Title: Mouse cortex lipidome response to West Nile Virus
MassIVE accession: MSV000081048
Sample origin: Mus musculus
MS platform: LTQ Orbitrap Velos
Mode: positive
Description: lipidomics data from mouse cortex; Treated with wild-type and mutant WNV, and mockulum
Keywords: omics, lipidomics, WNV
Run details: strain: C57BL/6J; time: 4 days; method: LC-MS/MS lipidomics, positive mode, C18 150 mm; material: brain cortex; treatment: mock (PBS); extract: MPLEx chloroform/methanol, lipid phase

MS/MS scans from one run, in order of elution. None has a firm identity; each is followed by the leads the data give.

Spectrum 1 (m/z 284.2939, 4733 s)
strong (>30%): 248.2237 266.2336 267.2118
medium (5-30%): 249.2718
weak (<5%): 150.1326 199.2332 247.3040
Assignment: Tentative composition C18H38NO+.

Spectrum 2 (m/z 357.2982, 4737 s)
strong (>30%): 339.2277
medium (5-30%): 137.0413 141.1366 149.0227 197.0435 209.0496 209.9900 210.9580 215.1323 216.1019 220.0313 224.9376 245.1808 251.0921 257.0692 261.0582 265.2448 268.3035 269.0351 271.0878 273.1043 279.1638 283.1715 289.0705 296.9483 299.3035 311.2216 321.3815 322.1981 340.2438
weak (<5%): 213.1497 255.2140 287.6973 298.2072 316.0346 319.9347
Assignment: Composition C21H41O4+; not identified further. This scan alone may not settle the call. Some main peaks are unassigned, so the spectrum may be mixed.

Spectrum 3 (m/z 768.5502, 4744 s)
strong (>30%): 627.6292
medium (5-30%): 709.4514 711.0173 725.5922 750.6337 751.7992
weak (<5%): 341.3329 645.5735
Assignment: Tentative composition C43H79NO8P+. Some main peaks are unassigned, so the spectrum may be mixed.

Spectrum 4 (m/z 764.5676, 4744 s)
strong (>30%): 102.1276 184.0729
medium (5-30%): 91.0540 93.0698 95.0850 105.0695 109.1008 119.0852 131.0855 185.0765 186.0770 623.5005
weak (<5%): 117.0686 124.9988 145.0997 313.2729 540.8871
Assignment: Small ions: 131.0855 C10H11+, 119.0852 C9H11+, 109.1008 C8H13+, 105.0695 C8H9+, 102.1276 C6H16N+, 95.0850 C7H11+, 93.0698 C7H9+, 91.0540 C7H7+. No confident formula. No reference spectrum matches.

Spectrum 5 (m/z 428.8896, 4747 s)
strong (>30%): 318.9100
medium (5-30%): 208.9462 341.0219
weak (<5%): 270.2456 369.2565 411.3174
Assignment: Likely inorganic or metal-containing ion.

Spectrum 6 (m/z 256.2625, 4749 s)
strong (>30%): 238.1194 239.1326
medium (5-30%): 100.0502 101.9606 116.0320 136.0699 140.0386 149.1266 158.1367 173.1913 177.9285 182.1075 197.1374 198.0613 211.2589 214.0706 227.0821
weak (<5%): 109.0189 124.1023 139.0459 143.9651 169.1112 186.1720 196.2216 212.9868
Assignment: Tentative composition C16H34NO+.

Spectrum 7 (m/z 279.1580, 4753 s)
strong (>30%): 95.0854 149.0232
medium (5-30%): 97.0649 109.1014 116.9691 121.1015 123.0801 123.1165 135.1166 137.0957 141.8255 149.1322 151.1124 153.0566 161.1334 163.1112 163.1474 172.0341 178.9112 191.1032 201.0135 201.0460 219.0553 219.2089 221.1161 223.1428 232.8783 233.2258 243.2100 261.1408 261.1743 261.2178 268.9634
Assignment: C16H23O4+; most likely C16H22O4 as [M+H]+. No structure assigned.
Ranked candidates for C16H22O4 [M+H]+: Dibutyl phthalate, CCCCOC(=O)c1ccccc1C(=O)OCCCC (0.07); Octyl hydrogen phthalate, CCCCCCCCOC(=O)c1ccccc1C(=O)O (0.03); something else (0.90)
Peak formulas, by exact mass: 95.0854 C7H11+; 97.0649 C6H9O+; 109.1014 C8H13+; 121.1015 C9H13+; 123.0801 C8H11O+; 123.1165 C9H15+; 135.1166 C10H15+; 137.0957 C9H13O+; 149.0232 C8H5O3+; 149.1322 C11H17+; 151.1124 C10H15O+; 163.1112 C11H15O+; 163.1474 C12H19+; 221.1161 C13H17O3+

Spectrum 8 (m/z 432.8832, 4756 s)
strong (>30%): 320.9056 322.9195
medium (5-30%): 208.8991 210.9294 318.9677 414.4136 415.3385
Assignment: Likely inorganic or metal-containing ion.

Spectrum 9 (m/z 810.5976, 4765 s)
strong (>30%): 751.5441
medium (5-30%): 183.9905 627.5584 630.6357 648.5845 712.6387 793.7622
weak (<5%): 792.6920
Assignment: Tentative composition C46H85NO8P+. This scan alone may not settle the call.

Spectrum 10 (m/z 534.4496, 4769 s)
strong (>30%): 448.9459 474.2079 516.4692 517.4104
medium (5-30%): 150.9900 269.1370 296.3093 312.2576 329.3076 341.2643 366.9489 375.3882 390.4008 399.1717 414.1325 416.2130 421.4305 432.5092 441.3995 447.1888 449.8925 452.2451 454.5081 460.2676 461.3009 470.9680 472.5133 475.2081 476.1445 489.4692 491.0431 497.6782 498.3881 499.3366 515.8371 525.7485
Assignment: Tentative composition C33H60NO4+. This scan alone may not settle the call.

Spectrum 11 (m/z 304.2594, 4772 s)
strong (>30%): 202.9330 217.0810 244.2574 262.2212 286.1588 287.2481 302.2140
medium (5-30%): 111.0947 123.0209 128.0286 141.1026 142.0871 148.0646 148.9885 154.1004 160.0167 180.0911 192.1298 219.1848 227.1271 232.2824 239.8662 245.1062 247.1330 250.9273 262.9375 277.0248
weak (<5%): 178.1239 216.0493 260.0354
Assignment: Composition C18H35NNaO+; not identified further. Another ion of the same compound would help confirm this.

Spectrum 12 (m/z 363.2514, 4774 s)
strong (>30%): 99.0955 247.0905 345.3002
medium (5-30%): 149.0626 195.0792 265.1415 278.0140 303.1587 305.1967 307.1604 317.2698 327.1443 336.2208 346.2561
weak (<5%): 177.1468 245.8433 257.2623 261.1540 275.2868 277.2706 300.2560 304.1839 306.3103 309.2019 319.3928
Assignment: Composition C22H35O4+; not identified further. This scan alone may not settle the call. Some main peaks are unassigned, so the spectrum may be mixed.

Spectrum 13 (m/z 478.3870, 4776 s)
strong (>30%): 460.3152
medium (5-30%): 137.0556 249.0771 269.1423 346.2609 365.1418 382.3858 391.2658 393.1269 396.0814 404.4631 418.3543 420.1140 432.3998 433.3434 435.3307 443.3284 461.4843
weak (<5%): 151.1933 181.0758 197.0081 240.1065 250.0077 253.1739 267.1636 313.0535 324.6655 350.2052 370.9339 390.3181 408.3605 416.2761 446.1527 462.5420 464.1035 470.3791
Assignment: Tentative composition C29H52NO4+. This scan alone may not settle the call.

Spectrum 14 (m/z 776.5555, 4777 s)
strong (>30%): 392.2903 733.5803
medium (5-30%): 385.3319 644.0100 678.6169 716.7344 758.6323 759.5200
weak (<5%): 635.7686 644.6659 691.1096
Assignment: Tentative composition C45H79NO7P+.
Peak formulas, by exact mass: 385.3319 C23H45O4+; 392.2903 C20H43NO4P+

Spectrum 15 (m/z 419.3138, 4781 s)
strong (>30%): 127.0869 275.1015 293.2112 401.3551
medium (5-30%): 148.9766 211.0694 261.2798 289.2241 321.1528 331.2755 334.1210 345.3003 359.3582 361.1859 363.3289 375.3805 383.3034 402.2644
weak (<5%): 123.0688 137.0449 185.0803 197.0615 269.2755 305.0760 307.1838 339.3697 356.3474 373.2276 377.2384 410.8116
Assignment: Tentative composition C26H43O4+. Some main peaks are unassigned, so the spectrum may be mixed.

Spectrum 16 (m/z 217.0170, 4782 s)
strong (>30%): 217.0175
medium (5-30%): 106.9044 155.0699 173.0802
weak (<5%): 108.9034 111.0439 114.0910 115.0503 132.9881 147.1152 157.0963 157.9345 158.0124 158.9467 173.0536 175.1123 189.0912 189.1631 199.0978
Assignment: Small ions: 111.0439 C6H7O2+. No confident formula. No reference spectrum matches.
